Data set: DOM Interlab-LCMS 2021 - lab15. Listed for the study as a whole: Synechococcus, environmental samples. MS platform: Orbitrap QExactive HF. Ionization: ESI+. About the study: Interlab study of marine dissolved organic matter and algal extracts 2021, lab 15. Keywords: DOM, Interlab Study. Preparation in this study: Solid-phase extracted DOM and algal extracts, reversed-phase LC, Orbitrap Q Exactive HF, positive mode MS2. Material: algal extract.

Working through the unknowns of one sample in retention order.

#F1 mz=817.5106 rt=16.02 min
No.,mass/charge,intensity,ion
1,279.1203,12,
2,303.3431,5,
3,353.2662,20,C19H38NaO4+
4,559.3585,7,
5,579.2818,12,C25H48NaO11S+
6,591.3879,21,
7,591.4960,100,
8,817.5089,11,precursor
Annotation: A weak lead: SQDG 32:0, C41H78O12S, [M+Na]+. Estimated probability 0.66.

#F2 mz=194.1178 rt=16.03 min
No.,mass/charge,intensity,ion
1,58.0659,5,C3H8N+
2,135.0442,28,C8H7O2+ (C3H9N lost)
3,136.1122,4,C9H14N+ (C2H2O2 lost)
4,171.0142,2,
5,176.0706,1,
6,194.1178,100,precursor
Annotation: Tentatively (4-carboxyphenyl)methyl-trimethylazanium, C[N+](C)(C)Cc1ccc(C(=O)O)cc1 or a related isomer (C11H16NO2, [M]+). Estimated probability 0.52.
Structure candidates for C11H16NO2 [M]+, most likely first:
  (4-carboxyphenyl)methyl-trimethylazanium, C[N+](C)(C)Cc1ccc(C(=O)O)cc1, p=0.36
  (3-carboxyphenyl)methyl-trimethylazanium, C[N+](C)(C)Cc1cccc(C(=O)O)c1, p=0.06
  not listed, p=0.58

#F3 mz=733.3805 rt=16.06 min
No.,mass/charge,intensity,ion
1,195.0993,15,C9H16NaO3+
2,269.1361,11,
3,313.2738,7,C19H37O3+
4,495.1512,5,C18H32NaO12S+
5,507.3659,100,
6,733.3780,9,precursor
Annotation: A weak lead: SQDG 25:1;O, C34H62O13S, [M+Na]+. Another ion of the same compound would help confirm this. Estimated probability 0.75.

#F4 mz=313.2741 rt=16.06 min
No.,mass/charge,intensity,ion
1,55.0550,1,C4H7+
2,57.0343,5,C3H5O+
3,57.0707,14,C4H9+
4,67.0550,2,C5H7+
5,69.0706,3,C5H9+
6,71.0863,14,C5H11+
7,81.0706,6,C6H9+
8,83.0862,6,C6H11+
9,85.1018,12,C6H13+
10,89.0603,1,
11,95.0861,9,C7H11+
12,97.1017,3,C7H13+
13,103.0758,1,C5H11O2+
14,109.1016,6,C8H13+
15,111.1171,1,C8H15+
16,123.1171,2,C9H15+
17,137.1327,1,C10H17+
18,223.0263,1,
19,239.2370,3,C16H31O+ (C3H6O2 lost)
20,257.2476,3,C16H33O2+ (C3H4O lost)
21,298.2739,1,
22,313.2738,100,precursor
Annotation: Likely the lipid MG 16:0 (C19H38O4, [M+H-H2O]+). Estimated probability 0.84.

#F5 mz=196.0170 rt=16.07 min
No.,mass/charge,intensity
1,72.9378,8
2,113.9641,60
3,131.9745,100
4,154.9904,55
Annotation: Reads as inorganic or metal-containing ion. Estimated probability 0.80.

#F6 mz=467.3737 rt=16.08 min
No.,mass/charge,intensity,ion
1,55.0550,3,C4H7+
2,57.0707,16,C4H9+
3,67.0550,33,C5H7+
4,69.0706,4,C5H9+
5,71.0862,14,C5H11+
6,81.0705,10,C6H9+
7,83.0861,10,C6H11+
8,85.1018,11,C6H13+
9,95.0862,19,C7H11+
10,97.1018,5,C7H13+
11,109.1016,65,C8H13+
12,119.0858,5,C9H11+
13,123.1170,5,C9H15+
14,155.1065,4,C9H15O2+
15,173.1174,26,C9H17O3+
16,239.2373,8,C16H31O+
17,303.3272,8,
18,303.3492,8,
19,467.3733,100,precursor
Annotation: Tentative composition C28H51O5+. Estimated probability 0.81.

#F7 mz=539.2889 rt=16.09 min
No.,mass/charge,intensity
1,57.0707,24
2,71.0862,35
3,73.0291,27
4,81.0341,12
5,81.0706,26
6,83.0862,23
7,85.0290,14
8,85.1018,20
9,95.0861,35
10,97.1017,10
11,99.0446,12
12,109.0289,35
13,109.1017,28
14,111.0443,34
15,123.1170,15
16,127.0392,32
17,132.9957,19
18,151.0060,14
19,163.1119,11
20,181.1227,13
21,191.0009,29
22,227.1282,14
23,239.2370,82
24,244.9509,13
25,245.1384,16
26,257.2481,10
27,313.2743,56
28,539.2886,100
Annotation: Low-mass fragments fit 163.1119 C11H15O+, 127.0392 C6H7O3+, 123.1170 C9H15+, 111.0443 C6H7O2+, 109.1017 C8H13+, 109.0289 C6H5O2+, 99.0446 C5H7O2+, 97.1017 C7H13+, 95.0861 C7H11+, 85.1018 C6H13+, 85.0290 C4H5O2+, 83.0862 C6H11+, 81.0706 C6H9+, 81.0341 C5H5O+, 73.0291 C3H5O2+, 71.0862 C5H11+.

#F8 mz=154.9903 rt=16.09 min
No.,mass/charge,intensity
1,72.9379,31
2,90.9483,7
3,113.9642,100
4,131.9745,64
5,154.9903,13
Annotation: Reads as inorganic or metal-containing ion. Estimated probability 0.80.

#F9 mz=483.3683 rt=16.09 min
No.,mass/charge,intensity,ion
1,55.0550,4,C4H7+
2,57.0707,24,C4H9+
3,64.8899,5,
4,67.0550,9,C5H7+
5,69.0707,11,C5H9+
6,71.0863,12,C5H11+
7,81.0706,11,C6H9+
8,83.0862,49,C6H11+
9,85.1019,12,C6H13+
10,95.0862,19,C7H11+
11,97.1017,26,C7H13+
12,109.1016,12,C8H13+
13,111.0809,21,C7H11O+
14,123.1171,7,C9H15+
15,125.0964,27,C8H13O+
16,129.0907,5,C7H13O2+
17,139.0756,13,C8H11O2+
18,143.1068,7,C8H15O2+
19,157.0860,22,C8H13O3+
20,171.1023,6,C9H15O3+
21,189.1123,56,C9H17O4+
22,211.8018,5,
23,218.0489,12,
24,218.0613,8,
25,227.1277,9,C12H19O4+
26,239.2363,5,
27,303.3396,30,
28,483.3678,100,precursor
Annotation: Tentative composition C28H51O6+.

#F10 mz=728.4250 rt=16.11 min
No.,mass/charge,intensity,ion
1,53.9870,5,
2,55.0148,5,
3,57.0708,5,C4H9+
4,63.0496,5,
5,67.0436,5,
6,67.0550,12,C5H7+
7,71.0863,5,C5H11+
8,87.0898,5,
9,95.0861,6,C7H11+
10,109.1017,31,C8H13+
11,167.1125,5,
12,173.1173,29,C9H17O3+
13,229.1434,87,C12H21O4+
14,279.2023,5,
15,303.3401,39,
16,313.2735,100,C19H37O3+
17,403.0694,6,
18,467.3734,86,C28H51O5+
19,492.0304,5,
20,722.8861,6,
Annotation: A weak lead: SQDG 25:1;O, C34H62O13S, [M+NH4]+. Estimated probability 0.80.

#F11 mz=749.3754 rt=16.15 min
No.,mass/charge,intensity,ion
1,211.0942,29,C9H16NaO4+
2,285.1313,12,
3,303.3239,7,
4,303.3455,22,
5,313.2742,7,C19H37O3+
6,523.3605,100,
7,749.3716,7,precursor
Annotation: Likely formula C34H62O14S ([M+Na]+, ion C34H62NaO14S+). Another ion of the same compound would help confirm this. Estimated probability 0.76.

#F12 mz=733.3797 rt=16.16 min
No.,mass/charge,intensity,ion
1,195.0994,11,C9H16NaO3+
2,269.1363,11,
3,303.3425,27,
4,313.2729,5,
5,495.1511,5,C18H32NaO12S+
6,507.3657,100,
7,733.3801,9,precursor
Annotation: A weak lead: SQDG 25:1;O, C34H62O13S, [M+Na]+. Another ion of the same compound would help confirm this. Estimated probability 0.76.

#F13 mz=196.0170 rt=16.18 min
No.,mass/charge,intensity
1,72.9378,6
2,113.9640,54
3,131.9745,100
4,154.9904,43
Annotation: Reads as inorganic or metal-containing ion. Estimated probability 0.80.

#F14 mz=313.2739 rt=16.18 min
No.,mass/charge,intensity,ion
1,55.0550,1,C4H7+
2,57.0343,4,C3H5O+
3,57.0707,15,C4H9+
4,67.0549,2,C5H7+
5,69.0706,3,C5H9+
6,71.0862,15,C5H11+
7,81.0705,6,C6H9+
8,83.0862,5,C6H11+
9,85.1018,8,C6H13+
10,89.0602,1,
11,95.0861,9,C7H11+
12,97.1016,3,C7H13+
13,99.1173,1,C7H15+
14,103.0758,1,C5H11O2+
15,109.1016,5,C8H13+
16,111.1173,1,C8H15+
17,123.1170,2,C9H15+
18,137.1324,1,C10H17+
19,239.2370,3,C16H31O+ (C3H6O2 lost)
20,257.2471,3,C16H33O2+ (C3H4O lost)
21,298.2743,1,
22,303.3339,5,
23,313.2737,100,precursor
Annotation: Likely the lipid MG 16:0 (C19H38O4, [M+H-H2O]+). Estimated probability 0.84.

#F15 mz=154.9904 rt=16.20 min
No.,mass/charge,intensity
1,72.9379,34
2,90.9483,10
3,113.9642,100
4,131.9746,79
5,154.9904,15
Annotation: Reads as inorganic or metal-containing ion. Estimated probability 0.80.

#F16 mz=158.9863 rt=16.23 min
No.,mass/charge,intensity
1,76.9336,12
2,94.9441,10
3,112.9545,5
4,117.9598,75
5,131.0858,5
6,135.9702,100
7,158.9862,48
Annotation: Reads as inorganic or metal-containing ion. Estimated probability 0.80.

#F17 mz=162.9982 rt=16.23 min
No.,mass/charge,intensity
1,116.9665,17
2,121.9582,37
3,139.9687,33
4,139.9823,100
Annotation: Reads as inorganic or metal-containing ion. A better scan would help confirm this. Estimated probability 0.78.

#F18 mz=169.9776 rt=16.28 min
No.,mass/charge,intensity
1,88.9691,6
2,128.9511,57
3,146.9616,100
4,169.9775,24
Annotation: Reads as inorganic or metal-containing ion. Estimated probability 0.80.

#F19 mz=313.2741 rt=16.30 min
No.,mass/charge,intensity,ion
1,57.0342,5,C3H5O+
2,57.0707,14,C4H9+
3,67.0550,2,C5H7+
4,69.0706,3,C5H9+
5,71.0863,11,C5H11+
6,81.0705,4,C6H9+
7,83.0863,5,C6H11+
8,85.1019,9,C6H13+
9,95.0861,9,C7H11+
10,97.1016,4,C7H13+
11,103.0757,1,C5H11O2+
12,109.1018,5,C8H13+
13,123.1172,3,C9H15+
14,137.1325,1,C10H17+
15,169.9216,1,
16,239.2374,3,C16H31O+ (C3H6O2 lost)
17,257.2473,3,C16H33O2+ (C3H4O lost)
18,303.3408,9,
19,313.2738,100,precursor
Annotation: Likely the lipid MG 16:0 (C19H38O4, [M+H-H2O]+). Estimated probability 0.83.
